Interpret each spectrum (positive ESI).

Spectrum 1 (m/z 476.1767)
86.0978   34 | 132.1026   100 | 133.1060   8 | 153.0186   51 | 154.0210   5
Tentative composition C20H30NO12+. Likely class: Carboxylic acids and derivatives. tR 25 s.
Peak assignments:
  153.0186 = C7H5O4+
  132.1026 = C6H14NO2+

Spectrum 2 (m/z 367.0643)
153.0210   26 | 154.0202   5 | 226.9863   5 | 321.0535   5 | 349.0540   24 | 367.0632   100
Composition C14H16NaO10+; not identified further. This scan alone may not settle the call. tR 26 s.

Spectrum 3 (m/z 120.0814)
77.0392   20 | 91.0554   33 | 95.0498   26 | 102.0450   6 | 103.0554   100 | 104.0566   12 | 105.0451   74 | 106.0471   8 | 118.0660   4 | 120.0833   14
Tentative composition C8H10N+. Possibly formed in the source. tR 31 s.
Peak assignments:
  103.0554 = C8H7+ (NH3 lost)
  91.0554 = C7H7+ (CH3N lost)
  77.0392 = C6H5+ (C2H5N lost)

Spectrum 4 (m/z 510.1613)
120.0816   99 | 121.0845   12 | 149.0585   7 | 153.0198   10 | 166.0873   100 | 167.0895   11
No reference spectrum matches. No formula scored well. Small ions: 166.0873 C9H12NO2+, 120.0816 C8H10N+. Often a marker: 120.0816 (phenylalanine immonium); isomers are possible. tR 31 s.

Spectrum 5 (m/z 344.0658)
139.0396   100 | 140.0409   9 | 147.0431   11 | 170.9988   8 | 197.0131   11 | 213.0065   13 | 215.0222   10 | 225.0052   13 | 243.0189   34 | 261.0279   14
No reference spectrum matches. No formula scored well. Losses from the precursor: C5H7NO3 to 215.0222. Small ions: 139.0396 C7H7O3+. tR 91 s.

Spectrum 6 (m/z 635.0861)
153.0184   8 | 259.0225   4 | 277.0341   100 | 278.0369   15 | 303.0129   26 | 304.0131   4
C27H23O18+; most likely C27H22O18 as [M+H]+. No structure assigned. Likely class: Tannins. tR 156 s.
Peak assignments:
  277.0341 = C13H9O7+
  153.0184 = C7H5O4+
Candidates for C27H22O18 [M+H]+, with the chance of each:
  Corilagin, O=C(OC1OC2COC(=O)c3cc(O)c(O)c(O)c3-c3c(cc(O)c(O)c3O)C(=O)OC(C2O)C1O)c1cc(O)c(O)c(O)c1: 30%
  Strictinin, O=C(OC1OC2COC(=O)c3cc(O)c(O)c(O)c3-c3c(cc(O)c(O)c3O)C(=O)OC2C(O)C1O)c1cc(O)c(O)c(O)c1: 9%
  O=C(OC(C(=O)CO)C1OC(=O)c2cc(O)c(O)c(O)c2-c2c(cc(O)c(O)c2O)C(=O)OCC1O)c1cc(O)c(O)c(O)c1: 3%
  none of these: 58%

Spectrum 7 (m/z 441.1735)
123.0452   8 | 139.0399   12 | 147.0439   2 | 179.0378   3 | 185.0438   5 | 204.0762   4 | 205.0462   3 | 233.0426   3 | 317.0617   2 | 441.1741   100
[M+Na]+ of C19H30O10; a weak lead is COc1cc(CCCO)ccc1OC(CO)COC1OC(CO)C(O)C(O)C1O or something close to it. tR 181 s.
Peak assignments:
  441.1741 = C19H30NaO10+ precursor
  233.0426 = C10H10NaO5+
  204.0762 = C10H13NaO3+•
  147.0439 = C9H7O2+
  139.0399 = C7H7O3+
  123.0452 = C7H7O2+
Candidates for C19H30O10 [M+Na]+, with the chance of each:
  COc1cc(CCCO)ccc1OC(CO)COC1OC(CO)C(O)C(O)C1O: 10%
  none of these: 90%

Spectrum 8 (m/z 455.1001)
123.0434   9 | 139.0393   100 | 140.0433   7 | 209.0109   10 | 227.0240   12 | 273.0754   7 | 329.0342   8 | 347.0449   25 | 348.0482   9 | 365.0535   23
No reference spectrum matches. Formula candidates: C19H20N4NaO6S+ (score 0.09, explains 100%). Small ions: 139.0393 C7H7O3+. tR 186 s.

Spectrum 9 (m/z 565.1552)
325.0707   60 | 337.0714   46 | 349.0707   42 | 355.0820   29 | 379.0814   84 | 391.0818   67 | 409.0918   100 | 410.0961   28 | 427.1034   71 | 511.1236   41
Composition C26H29O14+; not identified further. tR 212 s.

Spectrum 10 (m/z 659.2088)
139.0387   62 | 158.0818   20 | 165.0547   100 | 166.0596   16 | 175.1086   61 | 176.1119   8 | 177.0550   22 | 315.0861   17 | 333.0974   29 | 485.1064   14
Tentative composition C31H35N2O14+. tR 230 s.
Peak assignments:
  485.1064 = C19H21N2O13+
  333.0974 = C17H17O7+
  315.0861 = C17H15O6+
  177.0550 = C10H9O3+
  175.1086 = C7H15N2O3+
  165.0547 = C9H9O3+
  158.0818 = C7H12NO3+
  139.0387 = C7H7O3+

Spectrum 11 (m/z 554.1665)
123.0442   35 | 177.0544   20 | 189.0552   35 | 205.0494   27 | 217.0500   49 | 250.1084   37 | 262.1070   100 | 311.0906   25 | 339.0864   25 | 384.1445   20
Composition C28H28NO11+; not identified further. Likely class: Flavonoids. tR 244 s.
Peak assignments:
  384.1445 = C21H22NO6+
  339.0864 = C19H15O6+
  250.1084 = C13H16NO4+
  217.0500 = C12H9O4+
  205.0494 = C11H9O4+
  189.0552 = C11H9O3+
  177.0544 = C10H9O3+
  123.0442 = C7H7O2+

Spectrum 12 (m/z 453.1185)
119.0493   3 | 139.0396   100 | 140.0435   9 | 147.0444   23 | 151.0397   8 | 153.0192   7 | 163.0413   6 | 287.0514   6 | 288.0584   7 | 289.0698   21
[M+H]+ of C24H20O9; a weak lead is Epigallocatechin 3-O-p-coumarate, O=C(C=Cc1ccc(O)cc1)OC1Cc2c(O)cc(O)cc2OC1c1cc(O)c(O)c(O)c1 or something close to it. tR 245 s.
Peak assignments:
  153.0192 = C7H5O4+
  151.0397 = C8H7O3+
  147.0444 = C9H7O2+
  139.0396 = C7H7O3+
Candidates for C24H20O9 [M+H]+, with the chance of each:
  Epigallocatechin 3-O-p-coumarate, O=C(C=Cc1ccc(O)cc1)OC1Cc2c(O)cc(O)cc2OC1c1cc(O)c(O)c(O)c1: 38%
  none of these: 62%

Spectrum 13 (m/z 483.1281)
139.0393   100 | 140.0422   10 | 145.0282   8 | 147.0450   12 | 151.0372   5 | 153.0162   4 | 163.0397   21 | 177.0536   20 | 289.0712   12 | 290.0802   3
[M+H]+ of C25H22O10; a weak lead is Epigallocatechin-3-O-ferulate, COc1cc(C=CC(=O)OC2Cc3c(O)cc(O)cc3OC2c2cc(O)c(O)c(O)c2)ccc1O or something close to it. Likely class: Flavonoids. tR 254 s.
Peak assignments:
  289.0712 = C15H13O6+
  163.0397 = C9H7O3+
  147.0450 = C9H7O2+
  145.0282 = C9H5O2+
  139.0393 = C7H7O3+
Candidates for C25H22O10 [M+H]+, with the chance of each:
  Epigallocatechin-3-O-ferulate, COc1cc(C=CC(=O)OC2Cc3c(O)cc(O)cc3OC2c2cc(O)c(O)c(O)c2)ccc1O: 36%
  none of these: 64%

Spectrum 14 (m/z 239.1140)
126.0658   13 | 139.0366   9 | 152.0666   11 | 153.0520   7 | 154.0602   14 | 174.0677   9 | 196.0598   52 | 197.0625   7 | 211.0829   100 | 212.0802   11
Tentative composition C10H15N4O3+. The call may need more than this one scan. tR 258 s.
Peak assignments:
  211.0829 = C8H11N4O3+ (C2H4 lost)
  196.0598 = C7H8N4O3+•
  126.0658 = C5H8N3O+
Candidates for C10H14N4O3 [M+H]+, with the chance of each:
  8-Ethoxycaffeine, CCOc1nc2c(c(=O)n(C)c(=O)n2C)n1C: 48%
  none of these: 52%

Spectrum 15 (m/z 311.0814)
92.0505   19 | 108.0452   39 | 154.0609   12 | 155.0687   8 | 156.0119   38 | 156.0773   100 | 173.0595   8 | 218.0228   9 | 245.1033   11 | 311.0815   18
[M+H]+ of C12H14N4O4S, probably Sulfadimethoxine, COc1cc(NS(=O)(=O)c2ccc(N)cc2)nc(OC)n1. Likely class: Benzene and substituted derivatives. tR 262 s.
Peak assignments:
  311.0815 = C12H15N4O4S+ precursor
  245.1033 = C12H13N4O2+ (H2O2S lost)
  218.0228 = C6H8N3O4S+ (piece *S(=O)(=O)Nc1cc(OC)nc(OC)n1)
  156.0773 = C6H10N3O2+ (piece *Nc1cc(OC)nc(OC)n1)
  156.0119 = C6H6NO2S+ (piece *S(=O)(=O)c1ccc(N)cc1)
  154.0609 = C6H8N3O2+ (piece *Nc1cc(OC)nc(OC)n1)
  108.0452 = C6H6NO+
  92.0505 = C6H6N+ (piece *c1ccc(N)cc1)
Candidates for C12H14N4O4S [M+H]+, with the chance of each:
  Sulfadimethoxine, COc1cc(NS(=O)(=O)c2ccc(N)cc2)nc(OC)n1: 79%
  sulphamoprine, COc1cc(OC)nc(NS(=O)(=O)c2ccc(N)cc2)n1: 9%
  Sulfadoxine, COc1ncnc(NS(=O)(=O)c2ccc(N)cc2)c1OC: 5%
  none of these: 7%

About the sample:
Source given for the study: food fermentation metagenome
Instrument: maXis
Study design: Global FoodOmics study of food samples including chocolate, tea, egg, dairy and others from a plate of fermented or ethanol-extracted foods. Runs are different food items analysed by LC-MS/MS, plus solvent blanks and standards. The design is a survey of food types rather than a treatment comparison.
Material: Green tea
Extract: ethanol
Food item: dragon pearl jasmine
Method: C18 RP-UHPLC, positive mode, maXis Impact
Data set: GFOP - Food - Plate6 chocolate tea egg
MassIVE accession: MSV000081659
